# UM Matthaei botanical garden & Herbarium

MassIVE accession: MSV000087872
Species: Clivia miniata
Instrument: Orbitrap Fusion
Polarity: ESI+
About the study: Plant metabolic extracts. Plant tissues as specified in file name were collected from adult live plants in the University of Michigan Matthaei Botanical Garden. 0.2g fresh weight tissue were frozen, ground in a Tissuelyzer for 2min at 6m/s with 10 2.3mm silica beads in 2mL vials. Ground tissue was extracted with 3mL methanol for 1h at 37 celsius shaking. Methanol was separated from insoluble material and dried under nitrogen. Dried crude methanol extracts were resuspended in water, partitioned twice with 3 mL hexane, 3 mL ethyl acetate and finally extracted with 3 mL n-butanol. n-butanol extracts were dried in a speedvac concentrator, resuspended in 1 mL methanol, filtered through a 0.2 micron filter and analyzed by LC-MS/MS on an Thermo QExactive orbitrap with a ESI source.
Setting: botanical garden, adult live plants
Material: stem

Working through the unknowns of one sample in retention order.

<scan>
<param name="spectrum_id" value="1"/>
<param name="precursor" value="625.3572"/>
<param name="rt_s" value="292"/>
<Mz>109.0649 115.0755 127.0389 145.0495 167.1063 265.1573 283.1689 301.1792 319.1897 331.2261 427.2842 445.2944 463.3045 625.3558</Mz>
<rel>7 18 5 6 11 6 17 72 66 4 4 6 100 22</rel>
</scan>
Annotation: C33H53O11+; most likely C33H52O11 as [M+H]+. No structure assigned. Likely class: Steroids and steroid derivatives. Estimated probability 0.84.
Fragment ions: 625.3558 C33H53O11+ (precursor); 463.3045 C27H43O6+; 445.2944 C27H41O5+; 319.1897 C19H27O4+; 301.1792 C19H25O3+; 283.1689 C19H23O2+; 167.1063 C10H15O2+; 145.0495 C6H9O4+; 127.0389 C6H7O3+; 115.0755 C6H11O2+; 109.0649 C7H9O+

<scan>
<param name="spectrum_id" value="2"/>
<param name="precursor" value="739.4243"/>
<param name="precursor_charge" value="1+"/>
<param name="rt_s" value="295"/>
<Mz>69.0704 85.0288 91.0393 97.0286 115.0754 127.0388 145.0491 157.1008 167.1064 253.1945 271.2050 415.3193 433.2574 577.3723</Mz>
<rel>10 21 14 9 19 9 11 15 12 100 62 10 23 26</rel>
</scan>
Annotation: Tentatively CC(CCC1(O)OC2CC3C4CC=C5CC(OC6OC(CO)C(O)C(O)C6O)CCC5(C)C4CCC3(C)C2C1C)COC1OC(CO)C(O)C(O)C1O or a related isomer (C39H64O14, [M+H-H2O]+). Estimated probability 0.51.
Fragment ions: 577.3723 C33H53O8+; 433.2574 C25H37O6+; 415.3193 C27H43O3+; 271.2050 C19H27O+; 253.1945 C19H25+; 167.1064 C10H15O2+; 157.1008 C12H13+; 145.0491 C6H9O4+; 127.0388 C6H7O3+; 115.0754 C6H11O2+; 97.0286 C5H5O2+; 91.0393 C3H7O3+; 85.0288 C4H5O2+; 69.0704 C5H9+
Chance of each structure: CC(CCC1(O)OC2CC3C4CC=C5CC(OC6OC(CO)C(O)C(O)C6O)CCC5(C)C4CCC3(C)C2C1C)COC1OC(CO)C(O)C(O)C1O as [M+H-H2O]+, p=0.13; Funkioside C, CC1CCC2(OC1)OC1CC3C4CC=C5CC(OC6OC(CO)C(OC7OC(CO)C(O)C(O)C7O)C(O)C6O)CCC5(C)C4CCC3(C)C1C2C as [M+H]+, p=0.13; Melongoside F, CC1CCC2(OC1)OC1CC3C4CC=C5CC(OC6OC(CO)C(O)C(O)C6OC6OC(CO)C(O)C(O)C6O)CCC5(C)C4CCC3(C)C1C2C as [M+H]+, p=0.07; CC1CCC2(OC1)OC1CC3C4CC=C5CC(OC6OC(CO)C(O)C(OC7OC(CO)C(O)C(O)C7O)C6O)CCC5(C)C4CCC3(C)C1C2C as [M+H]+, p=0.04; something else, p=0.63

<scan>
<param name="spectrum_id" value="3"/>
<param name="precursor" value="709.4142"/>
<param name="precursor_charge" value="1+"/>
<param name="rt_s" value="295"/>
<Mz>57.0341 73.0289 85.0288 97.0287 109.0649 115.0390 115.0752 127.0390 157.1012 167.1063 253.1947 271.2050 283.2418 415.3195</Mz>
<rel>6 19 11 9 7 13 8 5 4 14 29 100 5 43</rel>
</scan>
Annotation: Tentatively CC1CCC2(OC1)OC1CC3C4CC=C5CC(OC6OC(CO)C(O)C(O)C6OC6OCC(O)C(O)C6O)CCC5(C)C4CCC3(C)C1C2C or a related isomer (C38H60O12, [M+H]+). Estimated probability 0.52.
Fragment ions: 415.3195 C27H43O3+; 283.2418 C21H31+; 271.2050 C19H27O+; 253.1947 C19H25+; 167.1063 C10H15O2+; 157.1012 C12H13+; 127.0390 C6H7O3+; 115.0752 C6H11O2+; 115.0390 C5H7O3+; 109.0649 C7H9O+; 97.0287 C5H5O2+; 85.0288 C4H5O2+; 73.0289 C3H5O2+; 57.0341 C3H5O+
Chance of each structure for C38H60O12 [M+H]+: Sprengerinin A, CC1CCC2(OC1)OC1CC3C4CC=C5CC(OC6OC(CO)C(OC7OCC(O)C(O)C7O)C(O)C6O)CCC5(C)C4CCC3(C)C1C2C, p=0.10; CC1CCC2(OC1)OC1CC3C4CC=C5CC(OC6OC(COC7OCC(O)C(O)C7O)C(O)C(O)C6O)CCC5(C)C4CCC3(C)C1C2C, p=0.10; CC1CCC2(OC1)OC1CC3C4CC=C5CC(OC6OC(CO)C(O)C(O)C6OC6OCC(O)C(O)C6O)CCC5(C)C4CCC3(C)C1C2C, p=0.06; something else, p=0.74

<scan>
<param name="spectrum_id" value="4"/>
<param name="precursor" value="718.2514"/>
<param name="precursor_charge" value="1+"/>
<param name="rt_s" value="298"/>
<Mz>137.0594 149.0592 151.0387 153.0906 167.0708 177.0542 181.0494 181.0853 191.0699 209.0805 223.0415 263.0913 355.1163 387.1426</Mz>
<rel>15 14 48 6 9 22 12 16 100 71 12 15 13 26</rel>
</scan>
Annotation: Formula candidates: C29H45NNaO18+, score 0.30; C38H40NO13+, score 0.16. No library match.

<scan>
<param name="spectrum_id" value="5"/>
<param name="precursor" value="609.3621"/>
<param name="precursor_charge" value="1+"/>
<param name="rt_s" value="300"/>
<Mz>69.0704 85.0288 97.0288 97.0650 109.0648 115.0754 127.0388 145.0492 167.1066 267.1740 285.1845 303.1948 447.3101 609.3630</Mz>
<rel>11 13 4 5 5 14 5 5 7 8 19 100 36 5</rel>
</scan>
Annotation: C33H53O10+; most likely C33H52O10 as [M+H]+. No structure assigned. Estimated probability 0.78.
Fragment ions: 609.3630 C33H53O10+ (precursor); 447.3101 C27H43O5+; 303.1948 C19H27O3+; 285.1845 C19H25O2+; 267.1740 C19H23O+; 167.1066 C10H15O2+; 145.0492 C6H9O4+; 127.0388 C6H7O3+; 115.0754 C6H11O2+; 109.0648 C7H9O+; 97.0650 C6H9O+; 85.0288 C4H5O2+; 69.0704 C5H9+

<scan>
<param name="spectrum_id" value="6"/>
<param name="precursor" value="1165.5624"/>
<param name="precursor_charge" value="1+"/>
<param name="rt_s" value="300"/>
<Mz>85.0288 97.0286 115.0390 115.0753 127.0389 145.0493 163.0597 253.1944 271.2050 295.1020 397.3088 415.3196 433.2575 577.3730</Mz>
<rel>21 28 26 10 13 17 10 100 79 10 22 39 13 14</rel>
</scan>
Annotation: Tentatively CC1CCC2(OC1)OC1CC3C4CC=C5CC(OC6OC(CO)C(OC7OC(CO)C(O)C(OC8OCC(O)C(O)C8O)C7OC7OC(CO)C(O)C(OC8OCC(O)C(O)C8O)C7O)C(O)C6O)CCC5(C)C4CCC3(C)C1C2C or a related isomer (C55H88O26, [M+H]+). Likely class: Steroids and steroid derivatives. Estimated probability 0.51.
Fragment ions: 433.2575 C25H37O6+; 415.3196 C27H43O3+; 397.3088 C27H41O2+; 295.1020 C11H19O9+; 271.2050 C19H27O+; 253.1944 C19H25+; 163.0597 C6H11O5+; 145.0493 C6H9O4+; 127.0389 C6H7O3+; 115.0753 C6H11O2+; 115.0390 C5H7O3+; 97.0286 C5H5O2+; 85.0288 C4H5O2+

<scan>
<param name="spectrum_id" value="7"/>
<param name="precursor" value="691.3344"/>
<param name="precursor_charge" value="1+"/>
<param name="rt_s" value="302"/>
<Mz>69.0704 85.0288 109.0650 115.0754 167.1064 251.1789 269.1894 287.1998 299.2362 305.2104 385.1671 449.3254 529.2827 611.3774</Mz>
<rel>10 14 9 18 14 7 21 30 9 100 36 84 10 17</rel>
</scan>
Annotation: C33H55O13S+; most likely C33H54O13S as [M+H]+. No structure assigned. Estimated probability 0.77.
Fragment ions: 611.3774 C33H55O10+ (loss of SO3); 529.2827 C27H45O8S+; 385.1671 C19H29O6S+; 305.2104 C19H29O3+; 299.2362 C21H31O+; 287.1998 C19H27O2+; 269.1894 C19H25O+; 251.1789 C19H23+; 167.1064 C10H15O2+; 115.0754 C6H11O2+; 109.0650 C7H9O+; 85.0288 C4H5O2+; 69.0704 C5H9+

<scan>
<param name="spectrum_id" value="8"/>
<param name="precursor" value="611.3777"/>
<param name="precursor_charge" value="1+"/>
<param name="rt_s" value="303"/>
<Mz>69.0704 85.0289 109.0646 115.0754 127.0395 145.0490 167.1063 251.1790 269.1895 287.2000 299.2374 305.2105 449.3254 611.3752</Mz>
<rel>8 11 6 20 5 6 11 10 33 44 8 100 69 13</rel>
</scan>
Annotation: C33H55O10+; most likely C33H54O10 as [M+H]+. No structure assigned. Estimated probability 0.87.
Fragment ions: 611.3752 C33H55O10+ (precursor); 449.3254 C27H45O5+; 305.2105 C19H29O3+; 299.2374 C21H31O+; 287.2000 C19H27O2+; 269.1895 C19H25O+; 251.1790 C19H23+; 167.1063 C10H15O2+; 145.0490 C6H9O4+; 127.0395 C6H7O3+; 115.0754 C6H11O2+; 109.0646 C7H9O+; 85.0289 C4H5O2+; 69.0704 C5H9+

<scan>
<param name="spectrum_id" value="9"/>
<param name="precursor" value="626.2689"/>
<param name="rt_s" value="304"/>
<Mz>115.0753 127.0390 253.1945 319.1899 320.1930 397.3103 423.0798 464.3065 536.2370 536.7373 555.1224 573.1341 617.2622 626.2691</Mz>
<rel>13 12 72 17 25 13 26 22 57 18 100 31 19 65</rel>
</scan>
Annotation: Fragments with one fitting formula: 127.0390 C6H7O3+. Formula: undetermined. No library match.

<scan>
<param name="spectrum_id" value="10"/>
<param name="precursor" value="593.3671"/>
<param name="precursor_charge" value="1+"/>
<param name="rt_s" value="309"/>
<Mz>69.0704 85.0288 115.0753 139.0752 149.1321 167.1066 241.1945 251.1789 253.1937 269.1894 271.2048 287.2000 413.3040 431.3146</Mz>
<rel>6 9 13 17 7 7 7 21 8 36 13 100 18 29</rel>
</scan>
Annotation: C33H53O9+; most likely C33H52O9 as [M+H]+. No structure assigned. Likely class: Steroids and steroid derivatives. Estimated probability 0.73.
Fragment ions: 431.3146 C27H43O4+; 413.3040 C27H41O3+; 287.2000 C19H27O2+; 271.2048 C19H27O+; 269.1894 C19H25O+; 251.1789 C19H23+; 241.1945 C18H25+; 167.1066 C10H15O2+; 149.1321 C11H17+; 139.0752 C8H11O2+; 115.0753 C6H11O2+; 85.0288 C4H5O2+; 69.0704 C5H9+

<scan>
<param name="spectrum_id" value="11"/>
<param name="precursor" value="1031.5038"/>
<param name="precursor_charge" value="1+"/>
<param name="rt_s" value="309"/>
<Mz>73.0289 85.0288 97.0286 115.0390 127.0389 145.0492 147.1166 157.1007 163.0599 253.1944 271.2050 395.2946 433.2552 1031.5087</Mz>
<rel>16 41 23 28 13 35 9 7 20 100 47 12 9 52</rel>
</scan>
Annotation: Tentative composition C50H79O22+. Likely class: Steroids and steroid derivatives. Estimated probability 0.81.
Fragment ions: 1031.5087 C50H79O22+ (precursor); 433.2552 C32H33O+; 395.2946 C27H39O2+; 271.2050 C19H27O+; 253.1944 C19H25+; 163.0599 C6H11O5+; 157.1007 C12H13+; 147.1166 C11H15+; 145.0492 C6H9O4+; 127.0389 C6H7O3+; 115.0390 C5H7O3+; 97.0286 C5H5O2+; 85.0288 C4H5O2+; 73.0289 C3H5O2+
Chance of each structure: C=C1CCC2(OC1)OC1CC3C4CC=C5CC(OC6OC(CO)C(OC7OC(CO)C(O)C(OC8OCC(O)C(O)C8O)C7OC7OC(CO)C(O)C(O)C7O)C(O)C6O)CCC5(C)C4CCC3(C)C1C2C as [M+H]+, p=0.13; C=C1CCC2(OC1)OC1CC3C4CC=C5CC(OC6OC(CO)C(OC7OC(CO)C(O)C(OC8OC(CO)C(O)C8O)C7OC7OC(CO)C(O)C(O)C7O)C(O)C6O)CCC5(C)C4CCC3(C)C1C2C as [M+H]+, p=0.10; CC(C)C=CC1(O)OC2CC3C4CC=C5CC(OC6OC(CO)C(OC7OC(CO)C(O)C(OC8OC(CO)C(O)C(O)C8O)C7O)C(O)C6OC6OC7OC7C(O)C6O)CCC5(C)C4CCC3(C)C2C1C as [M+H]+, p=0.06; CC1CCC2(OC1)OC1CC3(O)C4CC=C5CC(OC6OC(CO)C(OC7OC(CO)C(O)C(OC8OCC(O)C(O)C8O)C7OC7OC(CO)C(O)C(O)C7O)C(O)C6O)CCC5(C)C4CCC3(C)C1C2C as [M+H-H2O]+, p=0.03; something else, p=0.68

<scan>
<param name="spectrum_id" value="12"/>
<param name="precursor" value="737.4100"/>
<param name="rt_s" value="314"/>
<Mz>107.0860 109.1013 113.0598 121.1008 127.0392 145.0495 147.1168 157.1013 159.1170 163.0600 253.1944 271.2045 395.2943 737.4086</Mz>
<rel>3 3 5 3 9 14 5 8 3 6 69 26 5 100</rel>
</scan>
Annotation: C39H61O13+; most likely C39H60O13 as [M+H]+. No structure assigned. Likely class: Steroids and steroid derivatives. Estimated probability 0.74.
Fragment ions: 737.4086 C39H61O13+ (precursor); 395.2943 C27H39O2+; 271.2045 C19H27O+; 253.1944 C19H25+; 163.0600 C6H11O5+; 159.1170 C12H15+; 157.1013 C12H13+; 147.1168 C11H15+; 145.0495 C6H9O4+; 127.0392 C6H7O3+; 113.0598 C6H9O2+; 109.1013 C8H13+; 107.0860 C8H11+

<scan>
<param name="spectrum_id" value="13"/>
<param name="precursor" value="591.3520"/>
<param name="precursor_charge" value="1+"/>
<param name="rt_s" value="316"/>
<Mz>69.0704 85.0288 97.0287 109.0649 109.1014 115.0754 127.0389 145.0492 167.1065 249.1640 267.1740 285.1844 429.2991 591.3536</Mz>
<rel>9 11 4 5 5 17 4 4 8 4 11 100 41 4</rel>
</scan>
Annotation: C33H51O9+; most likely C33H50O9 as [M+H]+. No structure assigned. Likely class: Steroids and steroid derivatives. Estimated probability 0.85.
Fragment ions: 591.3536 C33H51O9+ (precursor); 429.2991 C27H41O4+; 285.1844 C19H25O2+; 267.1740 C19H23O+; 167.1065 C10H15O2+; 127.0389 C6H7O3+; 115.0754 C6H11O2+; 109.1014 C8H13+; 109.0649 C7H9O+; 85.0288 C4H5O2+; 69.0704 C5H9+

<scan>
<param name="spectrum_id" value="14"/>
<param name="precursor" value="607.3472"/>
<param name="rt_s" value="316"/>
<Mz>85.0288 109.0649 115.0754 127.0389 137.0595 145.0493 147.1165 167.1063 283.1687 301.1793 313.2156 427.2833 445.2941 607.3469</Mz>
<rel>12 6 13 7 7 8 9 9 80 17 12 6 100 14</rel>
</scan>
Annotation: C33H51O10+; most likely C33H50O10 as [M+H]+. No structure assigned. Estimated probability 0.80.
Fragment ions: 607.3469 C33H51O10+ (precursor); 445.2941 C27H41O5+; 427.2833 C27H39O4+; 313.2156 C21H29O2+; 301.1793 C19H25O3+; 283.1687 C19H23O2+; 167.1063 C10H15O2+; 147.1165 C11H15+; 145.0493 C6H9O4+; 137.0595 C8H9O2+; 127.0389 C6H7O3+; 115.0754 C6H11O2+; 109.0649 C7H9O+; 85.0288 C4H5O2+

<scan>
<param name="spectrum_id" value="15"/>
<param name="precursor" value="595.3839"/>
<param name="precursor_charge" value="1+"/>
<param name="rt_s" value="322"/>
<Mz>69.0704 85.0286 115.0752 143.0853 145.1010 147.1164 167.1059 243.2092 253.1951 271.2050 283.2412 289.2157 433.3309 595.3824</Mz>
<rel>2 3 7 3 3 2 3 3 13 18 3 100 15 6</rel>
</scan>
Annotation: C33H55O9+; most likely C33H54O9 as [M+H]+. No structure assigned. Estimated probability 0.89.
Fragment ions: 595.3824 C33H55O9+ (precursor); 433.3309 C27H45O4+; 289.2157 C19H29O2+; 271.2050 C19H27O+; 253.1951 C19H25+; 115.0752 C6H11O2+

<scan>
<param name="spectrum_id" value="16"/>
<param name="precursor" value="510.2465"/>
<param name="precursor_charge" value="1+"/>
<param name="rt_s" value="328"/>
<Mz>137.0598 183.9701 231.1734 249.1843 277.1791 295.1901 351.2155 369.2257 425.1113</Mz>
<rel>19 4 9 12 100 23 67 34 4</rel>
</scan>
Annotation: Formula candidates: C27H37NNaO7+, score 0.33; C29H36NO7+, score 0.09. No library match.

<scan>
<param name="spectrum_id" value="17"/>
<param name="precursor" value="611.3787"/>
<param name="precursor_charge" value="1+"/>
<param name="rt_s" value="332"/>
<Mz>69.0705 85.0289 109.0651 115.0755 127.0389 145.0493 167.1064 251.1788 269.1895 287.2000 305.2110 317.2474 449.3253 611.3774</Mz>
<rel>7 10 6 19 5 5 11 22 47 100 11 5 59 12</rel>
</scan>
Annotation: C33H55O10+; most likely C33H54O10 as [M+H]+. No structure assigned. Estimated probability 0.87.
Fragment ions: 611.3774 C33H55O10+ (precursor); 449.3253 C27H45O5+; 317.2474 C21H33O2+; 305.2110 C19H29O3+; 287.2000 C19H27O2+; 269.1895 C19H25O+; 251.1788 C19H23+; 167.1064 C10H15O2+; 145.0493 C6H9O4+; 127.0389 C6H7O3+; 115.0755 C6H11O2+; 109.0651 C7H9O+; 85.0289 C4H5O2+; 69.0705 C5H9+

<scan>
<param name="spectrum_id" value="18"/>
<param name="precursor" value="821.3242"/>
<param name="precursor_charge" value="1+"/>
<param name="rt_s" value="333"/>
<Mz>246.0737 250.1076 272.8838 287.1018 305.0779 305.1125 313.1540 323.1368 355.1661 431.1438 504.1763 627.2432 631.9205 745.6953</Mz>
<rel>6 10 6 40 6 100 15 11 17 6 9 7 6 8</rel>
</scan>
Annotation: C41H49N4O14+; most likely C41H48N4O14 as [M+H]+. No structure assigned. A better scan would help confirm this. Estimated probability 0.89.
Fragment ions: 504.1763 C27H26N3O7+; 355.1661 C20H23N2O4+; 313.1540 C18H21N2O3+; 305.1125 C15H17N2O5+; 305.0779 C14H13N2O6+; 287.1018 C15H15N2O4+; 250.1076 C13H16NO4+
Chance of each structure: COC(=O)C1C(=O)c2c([nH]c(Cc3[nH]c(C=O)c(C)c3CCOC3OC(CO)C(O)C(O)C3O)c2C)C1c1[nH]c(C=C2NC(=O)C(C3CO3)=C2C)c(C)c1CCC(=O)O as [M+H]+ (in silico), p=0.08; Ep-PxB-2, COC(=O)C1C(=O)c2c([nH]c(Cc3[nH]c(C=O)c(C)c3CCOC3OC(CO)C(O)C(O)C3O)c2C)C1c1[nH]c(C=C2NC(=O)C(C(O)CO)=C2C)c(C)c1CCC(=O)O as [M+H-H2O]+, p=0.03; something else, p=0.89

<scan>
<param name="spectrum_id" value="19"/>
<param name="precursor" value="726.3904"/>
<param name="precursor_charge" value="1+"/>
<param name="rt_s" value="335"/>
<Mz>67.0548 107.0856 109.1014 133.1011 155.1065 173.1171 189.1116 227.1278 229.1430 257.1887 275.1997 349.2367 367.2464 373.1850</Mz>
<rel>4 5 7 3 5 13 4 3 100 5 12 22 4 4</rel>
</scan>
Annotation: C33H60NO16+; most likely C33H56O16 as [M+NH4]+. No structure assigned. A better scan would help confirm this. Estimated probability 0.86.
Fragment ions: 373.1850 C18H29O8+; 349.2367 C21H33O4+; 275.1997 C18H27O2+; 229.1430 C12H21O4+; 189.1116 C9H17O4+; 173.1171 C9H17O3+; 155.1065 C9H15O2+; 109.1014 C8H13+; 107.0856 C8H11+

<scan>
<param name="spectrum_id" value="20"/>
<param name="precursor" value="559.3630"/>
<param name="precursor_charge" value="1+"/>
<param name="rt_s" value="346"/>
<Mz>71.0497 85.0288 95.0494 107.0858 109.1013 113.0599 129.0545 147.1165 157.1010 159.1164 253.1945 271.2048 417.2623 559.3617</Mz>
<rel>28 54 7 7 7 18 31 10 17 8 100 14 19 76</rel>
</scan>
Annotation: C33H51O7+; most likely C33H50O7 as [M+H]+. No structure assigned. Estimated probability 0.82.
Fragment ions: 559.3617 C33H51O7+ (precursor); 417.2623 C25H37O5+; 271.2048 C19H27O+; 253.1945 C19H25+; 159.1164 C12H15+; 157.1010 C12H13+; 147.1165 C11H15+; 129.0545 C6H9O3+; 113.0599 C6H9O2+; 109.1013 C8H13+; 107.0858 C8H11+; 95.0494 C6H7O+; 85.0288 C4H5O2+; 71.0497 C4H7O+

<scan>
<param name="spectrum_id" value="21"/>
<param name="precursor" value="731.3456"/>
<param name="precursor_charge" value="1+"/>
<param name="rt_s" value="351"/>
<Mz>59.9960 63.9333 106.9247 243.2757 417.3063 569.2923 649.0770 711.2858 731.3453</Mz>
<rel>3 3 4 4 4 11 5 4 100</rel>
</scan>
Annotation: Tentative composition C35H55O16+. This ion alone may not settle the call.

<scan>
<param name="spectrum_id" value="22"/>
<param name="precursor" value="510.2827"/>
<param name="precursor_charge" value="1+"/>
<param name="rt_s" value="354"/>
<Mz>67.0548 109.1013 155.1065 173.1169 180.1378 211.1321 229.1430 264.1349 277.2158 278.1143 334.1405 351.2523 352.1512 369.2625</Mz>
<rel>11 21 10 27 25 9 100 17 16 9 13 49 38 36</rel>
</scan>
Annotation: Tentatively the lipid LPE 18:2;O2 (C23H44NO9P, [M+H]+). This ion alone may not settle the call. Estimated probability 0.71.
Fragment ions: 369.2625 C21H37O5+; 352.1512 C14H27NO7P+; 351.2523 C21H35O4+; 334.1405 C14H25NO6P+; 278.1143 C11H21NO5P+; 277.2158 C18H29O2+; 264.1349 C11H23NO4P+; 229.1430 C12H21O4+; 211.1321 C12H19O3+; 180.1378 C11H18NO+; 173.1169 C9H17O3+; 155.1065 C9H15O2+; 109.1013 C8H13+; 67.0548 C5H7+

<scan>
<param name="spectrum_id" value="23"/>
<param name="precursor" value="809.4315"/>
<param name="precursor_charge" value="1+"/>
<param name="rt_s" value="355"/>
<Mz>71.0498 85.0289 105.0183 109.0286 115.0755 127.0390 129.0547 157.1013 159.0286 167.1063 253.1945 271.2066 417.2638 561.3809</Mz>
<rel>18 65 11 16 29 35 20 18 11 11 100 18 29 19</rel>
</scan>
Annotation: Tentative composition C42H65O15+. Estimated probability 0.80.
Fragment ions: 561.3809 C33H53O7+; 417.2638 C25H37O5+; 271.2066 C19H27O+; 253.1945 C19H25+; 167.1063 C10H15O2+; 159.0286 C6H7O5+; 157.1013 C12H13+; 129.0547 C6H9O3+; 127.0390 C6H7O3+; 115.0755 C6H11O2+; 109.0286 C6H5O2+; 105.0183 C3H5O4+; 85.0289 C4H5O2+; 71.0498 C4H7O+

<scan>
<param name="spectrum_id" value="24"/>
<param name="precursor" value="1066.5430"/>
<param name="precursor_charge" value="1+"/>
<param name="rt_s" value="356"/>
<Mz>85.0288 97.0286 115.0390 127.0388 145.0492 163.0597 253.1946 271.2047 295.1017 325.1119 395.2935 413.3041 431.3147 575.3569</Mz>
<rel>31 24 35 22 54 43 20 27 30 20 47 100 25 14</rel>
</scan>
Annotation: Tentatively Terrestrosin D, CC1CCC2(OC1)OC1CC3C4CCC5CC(OC6OC(CO)C(OC7OC(CO)C(O)C(OC8OCC(O)C(O)C8O)C7OC7OC(CO)C(O)C(O)C7O)C(O)C6O)CCC5(C)C4CC(=O)C3(C)C1C2C or a related isomer (C50H80O23, [M+NH4]+). Estimated probability 0.54.
Fragment ions: 431.3147 C27H43O4+; 413.3041 C27H41O3+; 395.2935 C27H39O2+; 325.1119 C12H21O10+; 295.1017 C11H19O9+; 271.2047 C19H27O+; 253.1946 C19H25+; 163.0597 C6H11O5+; 145.0492 C6H9O4+; 127.0388 C6H7O3+; 115.0390 C5H7O3+; 97.0286 C5H5O2+; 85.0288 C4H5O2+

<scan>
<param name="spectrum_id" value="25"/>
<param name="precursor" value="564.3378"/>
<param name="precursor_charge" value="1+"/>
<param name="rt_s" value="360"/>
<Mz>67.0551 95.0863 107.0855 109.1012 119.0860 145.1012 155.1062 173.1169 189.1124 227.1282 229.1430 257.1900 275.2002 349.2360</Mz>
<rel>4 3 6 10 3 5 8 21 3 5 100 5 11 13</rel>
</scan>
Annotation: C27H50NO11+; most likely C27H46O11 as [M+NH4]+. No structure assigned. A better scan would help confirm this. Estimated probability 0.89.
Fragment ions: 275.2002 C18H27O2+; 257.1900 C18H25O+; 229.1430 C12H21O4+; 227.1282 C12H19O4+; 173.1169 C9H17O3+; 155.1062 C9H15O2+; 145.1012 C11H13+; 109.1012 C8H13+; 107.0855 C8H11+

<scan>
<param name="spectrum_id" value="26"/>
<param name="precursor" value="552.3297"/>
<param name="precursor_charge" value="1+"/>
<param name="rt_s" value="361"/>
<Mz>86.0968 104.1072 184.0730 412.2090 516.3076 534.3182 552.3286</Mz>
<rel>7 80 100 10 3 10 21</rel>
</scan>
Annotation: Tentatively the lipid LPC 18:2;O2 (C26H50NO9P, [M+H]+). Estimated probability 0.91.
Fragment ions: 552.3286 C26H51NO9P+ (precursor); 534.3182 C26H49NO8P+ (loss of H2O); 412.2090 C17H35NO8P+; 184.0730 C5H15NO4P+; 104.1072 C5H14NO+; 86.0968 C5H12N+

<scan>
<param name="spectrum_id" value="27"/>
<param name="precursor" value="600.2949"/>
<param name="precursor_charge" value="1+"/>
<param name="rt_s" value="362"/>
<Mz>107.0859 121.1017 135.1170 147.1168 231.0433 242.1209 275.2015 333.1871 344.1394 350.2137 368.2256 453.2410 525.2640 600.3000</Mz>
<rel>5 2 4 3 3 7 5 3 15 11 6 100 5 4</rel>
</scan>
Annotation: C28H46N3O9S+; most likely C28H45N3O9S as [M+H]+. No structure assigned. This ion alone may not settle the call. Estimated probability 0.73.
Fragment ions: 600.3000 C28H46N3O9S+ (precursor); 525.2640 C26H41N2O7S+ (loss of C2H5NO2); 368.2256 C20H34NO3S+; 350.2137 C20H32NO2S+; 344.1394 C12H26NO8S+; 275.2015 C18H27O2+; 242.1209 C12H20NO2S+; 107.0859 C8H11+

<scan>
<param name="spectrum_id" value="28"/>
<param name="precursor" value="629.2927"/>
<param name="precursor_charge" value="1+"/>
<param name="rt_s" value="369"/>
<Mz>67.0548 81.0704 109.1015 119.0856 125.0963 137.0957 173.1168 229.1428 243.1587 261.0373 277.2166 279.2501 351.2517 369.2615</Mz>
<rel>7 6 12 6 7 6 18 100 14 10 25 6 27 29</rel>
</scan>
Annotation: Tentative composition C27H50O14P+. This ion alone may not settle the call. Estimated probability 0.87.
Fragment ions: 351.2517 C21H35O4+; 277.2166 C18H29O2+; 261.0373 C6H14O9P+; 243.1587 C13H23O4+; 229.1428 C12H21O4+; 173.1168 C9H17O3+; 137.0957 C9H13O+; 125.0963 C8H13O+; 119.0856 C9H11+; 109.1015 C8H13+; 81.0704 C6H9+; 67.0548 C5H7+

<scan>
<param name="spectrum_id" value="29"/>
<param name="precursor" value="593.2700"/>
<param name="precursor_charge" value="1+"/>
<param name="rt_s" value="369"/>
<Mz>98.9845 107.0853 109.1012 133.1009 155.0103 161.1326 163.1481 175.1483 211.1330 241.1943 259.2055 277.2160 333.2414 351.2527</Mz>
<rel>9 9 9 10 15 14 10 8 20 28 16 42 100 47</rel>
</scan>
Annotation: Tentative composition C27H46O12P+. This ion alone may not settle the call. Estimated probability 0.70.
Fragment ions: 351.2527 C21H35O4+; 333.2414 C21H33O3+; 277.2160 C18H29O2+; 259.2055 C18H27O+; 241.1943 C18H25+; 211.1330 C12H19O3+; 175.1483 C13H19+; 163.1481 C12H19+; 161.1326 C12H17+; 155.0103 C3H8O5P+; 133.1009 C10H13+; 109.1012 C8H13+; 107.0853 C8H11+; 98.9845 H4O4P+
